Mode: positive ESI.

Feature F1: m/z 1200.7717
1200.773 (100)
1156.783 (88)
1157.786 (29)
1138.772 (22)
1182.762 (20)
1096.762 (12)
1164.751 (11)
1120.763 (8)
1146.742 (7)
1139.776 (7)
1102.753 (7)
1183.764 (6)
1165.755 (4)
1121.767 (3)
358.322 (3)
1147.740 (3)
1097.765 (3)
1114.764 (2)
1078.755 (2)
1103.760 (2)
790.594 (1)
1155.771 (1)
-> Mass differences fit H2O to 1182.762, 2 H2O to 1164.751, CO2 to 1156.783. Elutes at 5.5 min.

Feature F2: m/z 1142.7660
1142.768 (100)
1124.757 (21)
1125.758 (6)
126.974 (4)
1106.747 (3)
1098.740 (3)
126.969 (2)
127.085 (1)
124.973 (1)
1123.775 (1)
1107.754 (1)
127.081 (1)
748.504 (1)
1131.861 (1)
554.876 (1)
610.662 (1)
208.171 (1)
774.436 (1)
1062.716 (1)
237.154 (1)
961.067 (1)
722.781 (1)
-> Mass differences fit H2O to 1124.757, 2 H2O to 1106.747. Elutes at 5.6 min.

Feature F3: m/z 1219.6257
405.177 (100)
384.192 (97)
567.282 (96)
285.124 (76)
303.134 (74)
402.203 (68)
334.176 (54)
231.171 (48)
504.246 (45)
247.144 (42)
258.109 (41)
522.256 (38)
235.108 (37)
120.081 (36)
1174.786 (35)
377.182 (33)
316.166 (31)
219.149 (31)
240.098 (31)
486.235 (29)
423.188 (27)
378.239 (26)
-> By mass alone: 120.081 C8H10N+. Commonly read as 120.081 (phenylalanine immonium), though other structures fit. Elutes at 5.6 min.

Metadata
Organism or sample type: Streptomyces sp.
Instrument: Q Exactive
Sample metadata: extract: methanol; method: C18 reversed phase, positive mode DDA, Q Exactive; material: culture extract; medium: ISP-2 agar; time: 14 days
Dataset: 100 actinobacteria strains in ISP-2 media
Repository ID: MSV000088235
